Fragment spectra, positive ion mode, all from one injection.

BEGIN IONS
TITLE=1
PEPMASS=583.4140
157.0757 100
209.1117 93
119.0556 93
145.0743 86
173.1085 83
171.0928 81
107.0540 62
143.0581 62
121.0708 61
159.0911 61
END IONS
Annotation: Small ions: 157.0757 C10H9N2+. Elutes at 8.2 min.

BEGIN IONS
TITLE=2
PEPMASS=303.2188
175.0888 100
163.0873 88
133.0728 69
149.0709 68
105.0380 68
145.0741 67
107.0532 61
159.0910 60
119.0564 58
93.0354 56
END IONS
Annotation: Unknown. Elutes at 8.3 min.

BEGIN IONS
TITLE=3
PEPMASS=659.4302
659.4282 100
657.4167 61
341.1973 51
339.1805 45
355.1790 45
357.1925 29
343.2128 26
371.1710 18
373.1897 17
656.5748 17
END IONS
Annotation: Tentative composition C40H60NaO6+. A better scan would help confirm this. Elutes at 8.3 min.

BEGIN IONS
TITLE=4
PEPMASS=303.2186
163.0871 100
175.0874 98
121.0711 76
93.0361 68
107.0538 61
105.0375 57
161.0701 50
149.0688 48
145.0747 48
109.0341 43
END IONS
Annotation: Not annotated. Elutes at 8.3 min.

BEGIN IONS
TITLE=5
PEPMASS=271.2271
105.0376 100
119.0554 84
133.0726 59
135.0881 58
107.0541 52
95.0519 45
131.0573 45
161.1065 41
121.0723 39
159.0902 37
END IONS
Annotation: Not annotated. Elutes at 8.4 min.

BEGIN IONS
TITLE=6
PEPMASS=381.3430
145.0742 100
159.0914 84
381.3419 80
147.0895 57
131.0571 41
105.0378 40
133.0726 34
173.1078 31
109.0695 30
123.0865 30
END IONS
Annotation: Small ions: 173.1078 C11H13N2+. Elutes at 8.4 min.

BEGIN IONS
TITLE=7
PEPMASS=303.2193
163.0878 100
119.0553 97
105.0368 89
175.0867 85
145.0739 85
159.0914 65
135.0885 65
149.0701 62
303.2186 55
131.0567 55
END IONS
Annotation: Unassigned. Elutes at 8.4 min.

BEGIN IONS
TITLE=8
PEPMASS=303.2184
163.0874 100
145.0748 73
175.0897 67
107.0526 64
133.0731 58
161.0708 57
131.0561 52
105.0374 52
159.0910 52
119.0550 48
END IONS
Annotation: No confident match or formula. Elutes at 8.4 min.

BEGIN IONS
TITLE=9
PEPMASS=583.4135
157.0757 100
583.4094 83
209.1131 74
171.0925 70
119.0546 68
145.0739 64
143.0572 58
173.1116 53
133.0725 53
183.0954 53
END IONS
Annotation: Small ions: 157.0757 C10H9N2+. Elutes at 8.5 min.

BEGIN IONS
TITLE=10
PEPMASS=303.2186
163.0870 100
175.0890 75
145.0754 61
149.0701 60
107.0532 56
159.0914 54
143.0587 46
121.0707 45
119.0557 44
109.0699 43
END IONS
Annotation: No confident match or formula. Elutes at 8.5 min.

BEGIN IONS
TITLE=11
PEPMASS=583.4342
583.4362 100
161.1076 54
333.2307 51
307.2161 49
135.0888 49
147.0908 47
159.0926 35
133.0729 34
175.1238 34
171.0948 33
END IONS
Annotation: Small ions: 161.1076 C10H13N2+. Elutes at 8.6 min.

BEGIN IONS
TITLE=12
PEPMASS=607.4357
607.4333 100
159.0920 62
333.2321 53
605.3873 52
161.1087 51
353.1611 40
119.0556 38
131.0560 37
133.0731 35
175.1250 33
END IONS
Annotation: No annotation. Elutes at 8.6 min.

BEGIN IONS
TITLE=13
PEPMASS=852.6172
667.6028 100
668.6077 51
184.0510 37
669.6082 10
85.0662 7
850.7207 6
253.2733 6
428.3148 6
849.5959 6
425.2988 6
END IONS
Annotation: Tentative composition C48H87NO9P+. Elutes at 8.6 min.
Peaks: 184.0510: C12H8O2+•; 667.6028: C45H79O3+ (loss of C3H8NO6P); 668.6077: C45H80O3+•

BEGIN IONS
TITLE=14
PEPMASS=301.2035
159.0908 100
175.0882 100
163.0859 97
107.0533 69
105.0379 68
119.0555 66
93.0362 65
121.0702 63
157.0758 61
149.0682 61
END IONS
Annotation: Small ions: 157.0758 C10H9N2+. Elutes at 8.6 min.

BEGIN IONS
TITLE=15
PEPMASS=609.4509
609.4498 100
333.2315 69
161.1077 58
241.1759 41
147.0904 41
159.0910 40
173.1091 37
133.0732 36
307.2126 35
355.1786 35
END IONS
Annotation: Small ions: 161.1077 C10H13N2+. Elutes at 8.7 min.

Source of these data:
Species: Sarcophyton trocheliophorum
Instrument: maXis
Sample: material: soft coral crude extract; setting: Wonder Channel; extract: dichloromethane-methanol (1:1); method: C18 reverse phase, ESI positive, maXis; latitude and longitude as deposited: 7.18 N, 134.36 E
Data set: Sarcophyton coral samples from Palau
